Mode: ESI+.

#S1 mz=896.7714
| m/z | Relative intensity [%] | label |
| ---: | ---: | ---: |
| 879.7657 | 8 |  |
| 623.5002 | 29 | C41H67O4+ |
| 599.5007 | 16 | C39H67O4+ |
| 575.5002 | 100 | C37H67O4+ |
| 337.2640 | 12 |  |
| 313.2797 | 10 |  |
| 287.2345 | 12 |  |
| 269.2216 | 18 |  |
| 203.1765 | 10 |  |
| 161.0961 | 8 | C11H13O+ |
| 133.0990 | 9 |  |
| 109.1010 | 10 | C8H13+ |
| 107.0466 | 12 |  |
| 57.0701 | 11 | C4H9+ |
Annotation?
C57H102NO6+; most likely C57H98O6 as [M+NH4]+. No structure assigned. Likely class: Glycerolipids. RT = 597 s

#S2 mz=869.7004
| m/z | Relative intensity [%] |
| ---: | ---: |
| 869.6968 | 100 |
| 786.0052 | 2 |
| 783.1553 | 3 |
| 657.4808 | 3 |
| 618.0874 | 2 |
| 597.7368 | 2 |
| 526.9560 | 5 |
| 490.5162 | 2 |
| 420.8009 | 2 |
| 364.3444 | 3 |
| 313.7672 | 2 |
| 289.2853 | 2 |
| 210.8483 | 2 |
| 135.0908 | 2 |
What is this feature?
Composition C53H98KO6+; not identified further. Another ion of the same compound would help confirm this. RT = 627 s

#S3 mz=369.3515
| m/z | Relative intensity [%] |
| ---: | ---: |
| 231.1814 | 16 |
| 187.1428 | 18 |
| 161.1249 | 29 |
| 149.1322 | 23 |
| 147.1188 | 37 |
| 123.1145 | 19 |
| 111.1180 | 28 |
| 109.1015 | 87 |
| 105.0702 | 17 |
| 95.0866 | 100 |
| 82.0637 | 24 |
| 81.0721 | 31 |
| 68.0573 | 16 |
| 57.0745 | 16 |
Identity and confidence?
Best ion formula, uncertain: C27H45+. RT = 593 s

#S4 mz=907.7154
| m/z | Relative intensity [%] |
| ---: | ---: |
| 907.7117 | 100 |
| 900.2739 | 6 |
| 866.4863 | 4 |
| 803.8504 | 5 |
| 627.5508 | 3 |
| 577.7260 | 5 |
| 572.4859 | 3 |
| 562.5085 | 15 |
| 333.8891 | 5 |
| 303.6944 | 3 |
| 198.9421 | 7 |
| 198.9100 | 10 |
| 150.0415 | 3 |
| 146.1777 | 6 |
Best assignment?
Composition C56H100KO6+; not identified further. Another ion of the same compound would help confirm this. RT = 618 s

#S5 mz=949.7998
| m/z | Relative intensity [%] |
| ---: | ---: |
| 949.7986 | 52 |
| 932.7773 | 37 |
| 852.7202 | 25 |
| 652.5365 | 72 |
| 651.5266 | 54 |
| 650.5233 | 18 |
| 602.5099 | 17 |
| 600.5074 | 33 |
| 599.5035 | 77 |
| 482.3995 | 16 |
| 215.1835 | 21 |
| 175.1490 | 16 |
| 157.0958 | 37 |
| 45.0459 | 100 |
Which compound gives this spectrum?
Best ion formula, uncertain: C61H106NO6+. The selected precursor is its M+1 isotope peak. RT = 595 s

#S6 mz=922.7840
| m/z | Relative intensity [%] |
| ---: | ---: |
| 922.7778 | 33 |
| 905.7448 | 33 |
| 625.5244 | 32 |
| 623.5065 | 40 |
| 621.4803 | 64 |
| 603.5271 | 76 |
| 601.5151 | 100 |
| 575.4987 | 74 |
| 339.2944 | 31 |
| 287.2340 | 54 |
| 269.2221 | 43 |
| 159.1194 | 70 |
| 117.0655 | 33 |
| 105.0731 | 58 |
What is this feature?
Composition C59H104NO6+; not identified further. RT = 603 s

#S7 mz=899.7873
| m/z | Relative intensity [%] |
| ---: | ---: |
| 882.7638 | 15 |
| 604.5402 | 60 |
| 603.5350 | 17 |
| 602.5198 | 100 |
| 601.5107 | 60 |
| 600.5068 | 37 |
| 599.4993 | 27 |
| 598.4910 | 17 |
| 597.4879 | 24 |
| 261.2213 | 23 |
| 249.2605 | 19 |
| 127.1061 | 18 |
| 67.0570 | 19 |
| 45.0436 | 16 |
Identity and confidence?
Composition C57H104NO6+; not identified further. The selected precursor is its M+1 isotope peak. RT = 612 s

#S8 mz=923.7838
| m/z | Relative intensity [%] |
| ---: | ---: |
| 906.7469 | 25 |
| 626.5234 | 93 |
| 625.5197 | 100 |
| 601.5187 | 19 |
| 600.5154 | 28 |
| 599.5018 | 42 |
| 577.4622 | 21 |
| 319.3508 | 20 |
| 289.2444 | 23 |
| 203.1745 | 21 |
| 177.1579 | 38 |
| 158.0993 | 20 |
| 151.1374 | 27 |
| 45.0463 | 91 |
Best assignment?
Best ion formula, uncertain: C59H104NO6+. The selected precursor is its M+1 isotope peak. RT = 590 s

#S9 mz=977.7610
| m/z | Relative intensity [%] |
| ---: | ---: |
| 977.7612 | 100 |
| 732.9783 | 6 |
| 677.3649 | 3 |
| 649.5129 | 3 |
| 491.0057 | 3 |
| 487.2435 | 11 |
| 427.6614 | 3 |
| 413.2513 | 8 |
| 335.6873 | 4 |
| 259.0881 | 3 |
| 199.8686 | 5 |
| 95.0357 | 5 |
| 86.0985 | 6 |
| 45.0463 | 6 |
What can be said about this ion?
Best ion formula, uncertain: C63H102NaO6+. Another ion of the same compound would help confirm this. RT = 588 s

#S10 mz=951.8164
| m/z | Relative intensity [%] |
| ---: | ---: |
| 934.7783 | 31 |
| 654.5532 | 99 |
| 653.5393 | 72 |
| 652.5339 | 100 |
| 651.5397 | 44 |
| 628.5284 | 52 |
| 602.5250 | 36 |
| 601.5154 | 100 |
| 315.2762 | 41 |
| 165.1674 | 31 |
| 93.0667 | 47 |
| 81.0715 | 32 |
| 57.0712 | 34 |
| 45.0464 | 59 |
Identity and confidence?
Best ion formula, uncertain: C61H108NO6+. The selected precursor is its M+1 isotope peak. RT = 618 s

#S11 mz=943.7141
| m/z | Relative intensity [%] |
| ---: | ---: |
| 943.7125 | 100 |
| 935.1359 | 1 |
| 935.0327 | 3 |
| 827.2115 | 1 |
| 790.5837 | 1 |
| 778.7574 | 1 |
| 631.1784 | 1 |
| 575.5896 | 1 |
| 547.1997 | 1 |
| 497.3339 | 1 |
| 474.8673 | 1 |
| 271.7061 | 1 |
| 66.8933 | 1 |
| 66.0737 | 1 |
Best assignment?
Best ion formula, uncertain: C59H100KO6+. Another ion of the same compound would help confirm this. RT = 596 s

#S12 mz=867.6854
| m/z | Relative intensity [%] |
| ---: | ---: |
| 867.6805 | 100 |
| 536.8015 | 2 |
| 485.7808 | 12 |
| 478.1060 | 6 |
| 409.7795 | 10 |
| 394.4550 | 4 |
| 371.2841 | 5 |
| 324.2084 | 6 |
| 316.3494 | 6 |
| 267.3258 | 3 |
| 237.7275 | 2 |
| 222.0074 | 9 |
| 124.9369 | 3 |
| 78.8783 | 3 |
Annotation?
Composition C53H96KO6+; not identified further. Another ion of the same compound would help confirm this. RT = 602 s

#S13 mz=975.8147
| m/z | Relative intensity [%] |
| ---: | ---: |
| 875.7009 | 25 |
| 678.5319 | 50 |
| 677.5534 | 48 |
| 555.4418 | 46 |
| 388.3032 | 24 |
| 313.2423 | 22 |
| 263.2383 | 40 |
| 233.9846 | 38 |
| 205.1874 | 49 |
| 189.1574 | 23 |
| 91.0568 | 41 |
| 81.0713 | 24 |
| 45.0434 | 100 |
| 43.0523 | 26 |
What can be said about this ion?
Best ion formula, uncertain: C62H107N2O6+. Another ion of the same compound would help confirm this. RT = 599 s

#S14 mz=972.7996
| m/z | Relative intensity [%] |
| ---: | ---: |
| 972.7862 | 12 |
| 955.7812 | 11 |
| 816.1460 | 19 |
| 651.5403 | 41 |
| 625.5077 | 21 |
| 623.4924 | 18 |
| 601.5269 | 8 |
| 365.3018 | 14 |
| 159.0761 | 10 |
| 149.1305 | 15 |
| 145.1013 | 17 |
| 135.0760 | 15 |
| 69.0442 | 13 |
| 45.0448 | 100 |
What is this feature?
Best ion formula, uncertain: C63H106NO6+. Some main peaks are unassigned, so the spectrum may be mixed. RT = 586 s

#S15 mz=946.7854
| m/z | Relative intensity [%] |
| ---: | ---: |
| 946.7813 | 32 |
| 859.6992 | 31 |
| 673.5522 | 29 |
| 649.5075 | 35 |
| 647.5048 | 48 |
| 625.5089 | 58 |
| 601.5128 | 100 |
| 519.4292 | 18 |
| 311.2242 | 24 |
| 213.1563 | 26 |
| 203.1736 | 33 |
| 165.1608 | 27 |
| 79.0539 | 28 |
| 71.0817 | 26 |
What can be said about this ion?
Composition C61H104NO6+; not identified further. RT = 592 s

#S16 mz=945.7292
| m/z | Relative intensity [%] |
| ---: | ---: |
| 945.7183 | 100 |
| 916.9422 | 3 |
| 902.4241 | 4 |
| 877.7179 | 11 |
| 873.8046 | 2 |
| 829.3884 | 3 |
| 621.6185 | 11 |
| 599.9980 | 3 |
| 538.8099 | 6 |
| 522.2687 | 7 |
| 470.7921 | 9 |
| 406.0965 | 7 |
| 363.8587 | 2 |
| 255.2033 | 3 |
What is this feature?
Composition C59H102KO6+; not identified further. Another ion of the same compound would help confirm this. RT = 619 s

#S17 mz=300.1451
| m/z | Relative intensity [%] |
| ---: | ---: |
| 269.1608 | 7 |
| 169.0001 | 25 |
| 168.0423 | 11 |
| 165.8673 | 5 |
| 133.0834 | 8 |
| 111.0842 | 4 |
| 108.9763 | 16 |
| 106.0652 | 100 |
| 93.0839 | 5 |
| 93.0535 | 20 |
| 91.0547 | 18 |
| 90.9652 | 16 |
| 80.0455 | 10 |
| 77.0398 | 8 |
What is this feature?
Fragments with one fitting formula: 106.0652 C7H8N+, 91.0547 C7H7+. Often a marker: 91.0547 (benzyl or tropylium); isomers are possible. Tentative formulas, best first: C14H22NO6+ (score 0.17, explains 41%). RT = 589 s

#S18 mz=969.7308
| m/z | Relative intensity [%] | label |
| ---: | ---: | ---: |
| 969.7259 | 100 | C61H102KO6+ precursor |
| 926.1573 | 3 |  |
| 901.7276 | 33 | C59H97O6+ loss of C2H5K |
| 888.4517 | 7 |  |
| 887.4459 | 4 |  |
| 765.4196 | 5 |  |
| 563.2263 | 3 |  |
| 497.5842 | 6 |  |
| 454.0503 | 3 |  |
| 418.6706 | 3 |  |
| 386.1713 | 3 |  |
| 266.8272 | 5 |  |
| 202.2221 | 4 |  |
| 181.9987 | 3 |  |
Annotation?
Best ion formula, uncertain: C61H102KO6+. RT = 598 s

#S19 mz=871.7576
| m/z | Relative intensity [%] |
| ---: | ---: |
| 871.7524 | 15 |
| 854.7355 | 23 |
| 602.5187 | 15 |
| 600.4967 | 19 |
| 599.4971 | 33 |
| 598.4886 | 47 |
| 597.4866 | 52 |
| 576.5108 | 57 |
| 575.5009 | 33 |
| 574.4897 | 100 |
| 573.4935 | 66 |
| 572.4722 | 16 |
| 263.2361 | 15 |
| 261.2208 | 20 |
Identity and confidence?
Composition C55H100NO6+; not identified further. Likely class: Glycerolipids. The selected precursor is its M+1 isotope peak. RT = 581 s

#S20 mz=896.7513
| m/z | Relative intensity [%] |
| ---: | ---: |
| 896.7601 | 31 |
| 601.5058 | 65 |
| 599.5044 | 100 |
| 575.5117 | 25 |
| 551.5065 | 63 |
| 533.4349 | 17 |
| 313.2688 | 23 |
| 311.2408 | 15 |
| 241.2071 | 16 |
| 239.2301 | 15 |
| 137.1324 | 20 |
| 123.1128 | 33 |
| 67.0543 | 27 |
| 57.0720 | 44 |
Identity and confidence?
Fragments with one fitting formula: 137.1324 C10H17+, 67.0543 C5H7+. RT = 605 s

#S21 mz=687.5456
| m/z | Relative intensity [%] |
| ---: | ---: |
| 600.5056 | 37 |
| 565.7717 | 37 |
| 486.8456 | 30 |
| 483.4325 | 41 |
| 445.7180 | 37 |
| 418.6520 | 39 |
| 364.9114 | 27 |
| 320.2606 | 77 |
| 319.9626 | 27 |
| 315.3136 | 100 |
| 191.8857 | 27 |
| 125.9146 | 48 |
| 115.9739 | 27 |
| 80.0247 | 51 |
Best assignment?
Composition C45H76KO2+; not identified further. Another ion of the same compound would help confirm this. Some main peaks are unassigned, so the spectrum may be mixed. RT = 622 s

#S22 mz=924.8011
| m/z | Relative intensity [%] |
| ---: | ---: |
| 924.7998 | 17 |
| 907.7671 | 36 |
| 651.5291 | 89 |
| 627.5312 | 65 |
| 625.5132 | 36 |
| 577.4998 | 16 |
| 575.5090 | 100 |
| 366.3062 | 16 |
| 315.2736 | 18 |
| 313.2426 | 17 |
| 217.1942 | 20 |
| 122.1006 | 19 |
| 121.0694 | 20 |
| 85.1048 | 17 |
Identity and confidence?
Composition C59H106NO6+; not identified further. RT = 616 s

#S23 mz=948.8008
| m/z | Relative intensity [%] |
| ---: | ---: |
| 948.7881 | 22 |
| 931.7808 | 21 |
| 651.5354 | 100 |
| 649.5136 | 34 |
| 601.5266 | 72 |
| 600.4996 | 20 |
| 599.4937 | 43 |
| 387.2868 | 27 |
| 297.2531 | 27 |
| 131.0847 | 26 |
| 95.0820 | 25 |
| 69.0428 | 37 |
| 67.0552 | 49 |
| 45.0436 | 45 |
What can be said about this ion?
Composition C61H106NO6+; not identified further. RT = 596 s

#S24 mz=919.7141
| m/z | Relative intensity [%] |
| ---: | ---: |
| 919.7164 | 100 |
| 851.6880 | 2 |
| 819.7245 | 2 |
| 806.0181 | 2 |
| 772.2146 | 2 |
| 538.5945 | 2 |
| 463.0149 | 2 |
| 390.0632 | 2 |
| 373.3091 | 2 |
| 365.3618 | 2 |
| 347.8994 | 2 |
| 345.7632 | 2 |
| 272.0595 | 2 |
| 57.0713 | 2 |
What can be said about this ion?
Composition C57H100KO6+; not identified further. Another ion of the same compound would help confirm this. RT = 605 s

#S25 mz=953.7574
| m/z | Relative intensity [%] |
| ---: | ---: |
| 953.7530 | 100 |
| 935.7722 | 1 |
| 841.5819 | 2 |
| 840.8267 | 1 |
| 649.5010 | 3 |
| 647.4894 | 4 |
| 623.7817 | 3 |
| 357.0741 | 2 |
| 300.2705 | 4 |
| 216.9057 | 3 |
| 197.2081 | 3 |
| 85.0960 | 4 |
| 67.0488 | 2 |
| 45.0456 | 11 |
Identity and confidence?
Composition C61H102NaO6+; not identified further. Another ion of the same compound would help confirm this. RT = 617 s

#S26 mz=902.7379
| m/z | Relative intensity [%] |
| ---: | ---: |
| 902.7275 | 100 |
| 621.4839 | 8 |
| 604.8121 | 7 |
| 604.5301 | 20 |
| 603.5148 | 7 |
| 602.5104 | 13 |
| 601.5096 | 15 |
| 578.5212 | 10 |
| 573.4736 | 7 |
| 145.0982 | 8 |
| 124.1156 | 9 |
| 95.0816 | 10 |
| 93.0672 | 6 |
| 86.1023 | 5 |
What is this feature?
Best ion formula, uncertain: C53H101NNaO8+. Another ion of the same compound would help confirm this. RT = 611 s

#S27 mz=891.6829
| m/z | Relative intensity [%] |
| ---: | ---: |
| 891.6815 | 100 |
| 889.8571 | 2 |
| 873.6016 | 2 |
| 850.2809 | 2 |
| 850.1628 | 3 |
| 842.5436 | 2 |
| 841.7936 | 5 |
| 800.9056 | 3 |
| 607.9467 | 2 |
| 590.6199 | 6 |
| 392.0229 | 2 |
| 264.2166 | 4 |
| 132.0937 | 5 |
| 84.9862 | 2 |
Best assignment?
Composition C55H96KO6+; not identified further. Another ion of the same compound would help confirm this. RT = 583 s

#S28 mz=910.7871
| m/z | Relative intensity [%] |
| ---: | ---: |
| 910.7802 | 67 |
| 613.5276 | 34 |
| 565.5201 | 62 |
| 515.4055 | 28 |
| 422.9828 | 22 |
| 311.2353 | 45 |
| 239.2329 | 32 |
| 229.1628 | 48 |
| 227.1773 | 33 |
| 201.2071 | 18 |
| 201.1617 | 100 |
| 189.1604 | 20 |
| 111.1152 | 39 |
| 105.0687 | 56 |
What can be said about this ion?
Best ion formula, uncertain: C58H104NO6+. RT = 623 s

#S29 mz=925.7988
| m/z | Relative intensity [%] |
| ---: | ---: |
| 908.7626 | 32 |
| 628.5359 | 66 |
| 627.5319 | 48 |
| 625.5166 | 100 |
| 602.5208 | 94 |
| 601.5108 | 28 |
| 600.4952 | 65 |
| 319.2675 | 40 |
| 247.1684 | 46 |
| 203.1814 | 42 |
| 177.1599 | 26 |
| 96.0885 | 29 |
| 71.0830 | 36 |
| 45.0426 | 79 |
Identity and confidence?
No confident match or formula. RT = 613 s

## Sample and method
Organism: Mus musculus
Study design: Plasma from NOD mice that progressed to type 1 diabetes or stayed non-diabetic was profiled by metabolomics and lipidomics to find biomarkers of beta-cell destruction and disease progression.
Preparation in this study: Plasma lipidomics by CSH column LC-QTOF (Agilent 6530B), positive mode, MS/MS of pooled samples.
Run details: material: plasma; strain: NOD; method: CSH lipidomics, positive mode, MS/MS, Agilent 6530B QTOF; health: diabetic
Title: Metabolomics Workbench ST000075 - GNPS - Combined Metabolomics and Lipidomics of Type 1 Diabetes (QTOF)
MassIVE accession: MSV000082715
